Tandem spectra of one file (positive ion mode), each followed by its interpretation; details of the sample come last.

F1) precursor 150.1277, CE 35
(88.0762,5), (135.1043,22) [C9H13N+•], (150.1278,1000) [C10H16N+ precursor]
Interpretation: The ion is C10H16N+. A better scan would help confirm this. Elutes at 49 s.

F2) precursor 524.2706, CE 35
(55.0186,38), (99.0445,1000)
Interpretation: By mass alone: 99.0445 C5H7O2+. Formula candidates: C23H42NO12+ (score 0.42, explains 51%). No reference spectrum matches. Elutes at 76 s.

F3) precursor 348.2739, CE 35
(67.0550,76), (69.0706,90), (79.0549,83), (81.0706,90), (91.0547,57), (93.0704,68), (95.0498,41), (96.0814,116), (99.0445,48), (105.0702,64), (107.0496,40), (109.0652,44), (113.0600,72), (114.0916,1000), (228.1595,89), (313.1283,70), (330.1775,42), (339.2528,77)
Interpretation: Formula candidates: C18H38NO5+ (score 0.67, explains 65%). Under C18H38NO5+: fragments: 113.0600 C6H9O2+, 109.0652 C7H9O+, 107.0496 C7H7O+, 105.0702 C8H9+, 99.0445 C5H7O2+, 95.0498 C6H7O+, 93.0704 C7H9+, 91.0547 C7H7+, 81.0706 C6H9+, 79.0549 C6H7+, 69.0706 C5H9+, 67.0550 C5H7+. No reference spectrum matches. Elutes at 134 s.

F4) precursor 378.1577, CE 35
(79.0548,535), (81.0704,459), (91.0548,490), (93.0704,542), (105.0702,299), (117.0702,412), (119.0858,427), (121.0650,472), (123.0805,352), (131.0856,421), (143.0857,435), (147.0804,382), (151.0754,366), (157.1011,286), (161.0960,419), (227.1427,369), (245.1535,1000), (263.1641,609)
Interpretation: By mass alone: 147.0804 C10H11O+, 143.0857 C11H11+, 131.0856 C10H11+, 123.0805 C8H11O+, 121.0650 C8H9O+, 119.0858 C9H11+, 117.0702 C9H9+, 105.0702 C8H9+, 93.0704 C7H9+, 91.0548 C7H7+, 81.0704 C6H9+, 79.0548 C6H7+. No confident formula. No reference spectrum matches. Elutes at 137 s.

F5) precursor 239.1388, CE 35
(56.0503,143) [C3H6N+], (89.0602,808), (107.0706,56) [C4H11O3+], (110.0602,52) [C6H8NO+], (130.0865,38) [C6H12NO2+], (133.0860,388), (148.1121,112) [C10H14N+], (149.0961,37), (164.1071,69) [C10H14NO+], (165.1387,207) [C10H17N2+], (166.1228,98) [C10H16NO+], (176.1071,137) [C11H14NO+], (177.1121,49), (193.1336,935) [C11H17N2O+], (194.1174,60) [C11H16NO2+], (212.1281,172) [C11H18NO3+], (221.1282,211) [C12H17N2O2+], (239.1385,1000) [C12H19N2O3+ precursor]
Interpretation: Best ion formula, uncertain: C12H19N2O3+. The spectrum may be mixed. Elutes at 139 s.

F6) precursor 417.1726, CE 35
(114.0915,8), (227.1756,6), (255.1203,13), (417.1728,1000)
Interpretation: The ion is C17H30NaO10+. Another ion of the same compound would help confirm this. Elutes at 148 s.

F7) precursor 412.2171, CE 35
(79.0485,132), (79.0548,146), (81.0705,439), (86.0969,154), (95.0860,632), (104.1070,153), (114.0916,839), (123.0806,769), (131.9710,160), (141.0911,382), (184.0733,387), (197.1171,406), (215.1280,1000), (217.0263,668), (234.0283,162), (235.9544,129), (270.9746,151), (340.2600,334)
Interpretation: Formula candidates: C17H34NO10+ (score 0.68, explains 59%). Under C17H34NO10+: assigned ions: 215.1280 C11H19O4+, 197.1171 C11H17O3+, 141.0911 C8H13O2+, 123.0806 C8H11O+, 95.0860 C7H11+, 81.0705 C6H9+, 79.0548 C6H7+. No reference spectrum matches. Elutes at 150 s.

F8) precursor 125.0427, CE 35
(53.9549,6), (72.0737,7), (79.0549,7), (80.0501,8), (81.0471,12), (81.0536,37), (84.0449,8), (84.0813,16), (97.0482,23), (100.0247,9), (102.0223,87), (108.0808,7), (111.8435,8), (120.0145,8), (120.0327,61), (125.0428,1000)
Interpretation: The ion is C6H6NO2+. What was isolated is the M+1 isotope of that ion. The spectrum may be mixed. Elutes at 284 s.

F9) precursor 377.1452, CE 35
(63.8836,46), (69.0342,58) [C4H5O+], (96.9188,45), (128.9538,55), (172.0869,76) [C10H10N3+], (226.7910,55), (243.0876,615), (244.1330,95) [C15H18NO2+], (252.0100,47), (255.0502,51), (293.7064,56), (377.1451,1000) [C17H21N4O6+ precursor]
Interpretation: [M+H]+ of C17H20N4O6; best candidate, uncertain: Riboflavin, Cc1cc2nc3c(=O)[nH]c(=O)nc-3n(CC(O)C(O)C(O)CO)c2cc1C. Class: Pteridines and derivatives. Elutes at 296 s.
Structure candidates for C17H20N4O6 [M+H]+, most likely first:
61% Riboflavin, Cc1cc2nc3c(=O)[nH]c(=O)nc-3n(CC(O)C(O)C(O)CO)c2cc1C
19% Cc1ccc2c(nc3c(=O)[nH]c(=O)nc-3n2CC(O)C(O)C(O)CO)c1C
5% Cc1ccc2nc3c(=O)[nH]c(=O)nc-3n(CC(O)C(O)C(O)CO)c2c1C
15% something else

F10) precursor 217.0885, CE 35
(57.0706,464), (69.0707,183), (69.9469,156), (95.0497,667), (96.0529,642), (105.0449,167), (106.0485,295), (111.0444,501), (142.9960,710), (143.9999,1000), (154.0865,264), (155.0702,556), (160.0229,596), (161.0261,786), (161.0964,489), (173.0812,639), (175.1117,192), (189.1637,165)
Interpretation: Neutral losses: C4H8 to 161.0261. By mass alone: 155.0702 C8H11O3+, 154.0865 C8H12NO2+, 111.0444 C6H7O2+, 95.0497 C6H7O+. No confident formula. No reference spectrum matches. Elutes at 336 s.

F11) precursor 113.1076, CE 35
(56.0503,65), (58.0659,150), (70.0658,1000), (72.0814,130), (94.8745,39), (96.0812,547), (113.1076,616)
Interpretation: Neutral losses: NH3 to 96.0812. By mass alone: 96.0812 C6H10N+, 72.0814 C4H10N+, 70.0658 C4H8N+. No confident formula. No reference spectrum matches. Elutes at 362 s.

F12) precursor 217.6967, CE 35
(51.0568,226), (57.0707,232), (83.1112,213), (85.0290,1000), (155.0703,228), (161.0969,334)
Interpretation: No confident formula. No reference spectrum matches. Elutes at 366 s.

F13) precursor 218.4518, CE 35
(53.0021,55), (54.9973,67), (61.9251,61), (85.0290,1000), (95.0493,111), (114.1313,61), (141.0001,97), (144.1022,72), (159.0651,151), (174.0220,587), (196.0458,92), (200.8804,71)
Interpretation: No confident formula. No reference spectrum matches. Elutes at 376 s.

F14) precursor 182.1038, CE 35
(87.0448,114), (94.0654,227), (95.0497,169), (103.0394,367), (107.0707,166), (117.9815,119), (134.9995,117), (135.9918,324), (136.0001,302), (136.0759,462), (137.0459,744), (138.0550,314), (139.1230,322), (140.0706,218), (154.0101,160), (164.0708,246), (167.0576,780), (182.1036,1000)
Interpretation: Best ion formula, uncertain: C7H12N5O+. A better scan would help confirm this. The spectrum may be mixed. Elutes at 398 s.

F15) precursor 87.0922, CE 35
(53.0394,50), (58.0660,24), (70.0658,1000) [C4H8N+], (87.0923,289) [C4H11N2+ precursor]
Interpretation: Ion C4H11N2+, likely [M+H]+ of C4H10N2; structure open. Elutes at 402 s.

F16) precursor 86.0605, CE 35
(55.0185,90) [C3H3O+], (57.0342,144) [C3H5O+], (58.0658,123) [C3H8N+], (68.0501,108) [C4H6N+], (69.0343,75) [C4H5O+], (69.0581,58), (86.0606,1000) [C4H8NO+ precursor]
Interpretation: Ion C4H8NO+, likely [M+H]+ of C4H7NO; structure open. Elutes at 440 s.
Structure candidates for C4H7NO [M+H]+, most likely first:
10% Methacrylamide, C=C(C)C(N)=O
4% 2-(aminomethyl)prop-2-enal, C=C(C=O)CN
4% cyclopropanecarboxamide, NC(=O)C1CC1
4% 3-ethenyloxiran-2-amine, C=CC1OC1N
78% something else

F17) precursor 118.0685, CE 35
(58.0659,676) [C3H8N+], (59.0737,1000)
Interpretation: Best ion formula, uncertain: C5H12NS+. The spectrum may be mixed. Elutes at 472 s.

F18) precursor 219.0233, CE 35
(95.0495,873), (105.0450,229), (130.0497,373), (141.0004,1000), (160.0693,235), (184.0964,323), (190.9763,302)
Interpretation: By mass alone: 105.0450 C6H5N2+. No confident formula. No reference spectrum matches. The spectrum may be mixed. Elutes at 478 s.

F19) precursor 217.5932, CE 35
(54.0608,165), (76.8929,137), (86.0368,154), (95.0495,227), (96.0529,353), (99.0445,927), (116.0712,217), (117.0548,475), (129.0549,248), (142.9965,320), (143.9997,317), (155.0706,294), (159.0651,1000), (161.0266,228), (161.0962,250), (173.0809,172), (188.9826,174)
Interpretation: No confident formula. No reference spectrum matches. Elutes at 481 s.

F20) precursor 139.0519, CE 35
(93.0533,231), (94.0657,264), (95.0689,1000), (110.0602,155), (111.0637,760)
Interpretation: No confident formula. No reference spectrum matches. The spectrum may be mixed. Elutes at 504 s.

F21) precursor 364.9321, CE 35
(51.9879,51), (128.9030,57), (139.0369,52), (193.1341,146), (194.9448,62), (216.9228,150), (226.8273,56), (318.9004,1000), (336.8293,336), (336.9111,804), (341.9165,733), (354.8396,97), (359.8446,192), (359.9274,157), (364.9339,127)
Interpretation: Likely inorganic or metal-containing ion. Elutes at 550 s.

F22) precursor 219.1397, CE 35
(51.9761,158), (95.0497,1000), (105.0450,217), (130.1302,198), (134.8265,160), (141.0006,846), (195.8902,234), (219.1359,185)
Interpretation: By mass alone: 95.0497 C6H7O+. No confident formula. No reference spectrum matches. Elutes at 558 s.

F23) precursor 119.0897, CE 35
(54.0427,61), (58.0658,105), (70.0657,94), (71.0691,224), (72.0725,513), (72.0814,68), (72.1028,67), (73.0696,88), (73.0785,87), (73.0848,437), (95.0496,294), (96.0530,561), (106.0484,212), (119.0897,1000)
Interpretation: Neutral losses: CH2O2 to 73.0848. No confident formula. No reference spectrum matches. Elutes at 569 s.

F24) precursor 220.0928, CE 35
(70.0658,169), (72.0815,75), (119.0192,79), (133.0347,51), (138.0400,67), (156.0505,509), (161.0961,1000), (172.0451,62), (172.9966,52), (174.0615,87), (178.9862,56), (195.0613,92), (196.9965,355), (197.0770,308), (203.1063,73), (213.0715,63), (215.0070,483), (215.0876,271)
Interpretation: By mass alone: 161.0961 C11H13O+. No confident formula. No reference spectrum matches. The spectrum may be mixed. Elutes at 570 s.

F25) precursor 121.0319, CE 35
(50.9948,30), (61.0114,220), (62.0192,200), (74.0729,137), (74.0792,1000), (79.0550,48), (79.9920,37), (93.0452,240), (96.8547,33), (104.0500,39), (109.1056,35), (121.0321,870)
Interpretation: No confident formula. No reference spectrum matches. The spectrum may be mixed. Elutes at 570 s.

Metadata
MS platform: Q Exactive
Preparation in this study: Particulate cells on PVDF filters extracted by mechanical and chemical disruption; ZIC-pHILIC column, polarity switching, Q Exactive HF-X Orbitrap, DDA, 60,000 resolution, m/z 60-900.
Setting: Puget Sound seawater, 8 m depth, summer
Dose: 90 nM
Treatment: 13C7,15N-labelled homarine
Material: marine particulate matter on filter
Latitude and longitude as deposited: 48.15 N, 123.01 W
Time: 96 hours
Method: HILIC positive mode DDA
Dataset: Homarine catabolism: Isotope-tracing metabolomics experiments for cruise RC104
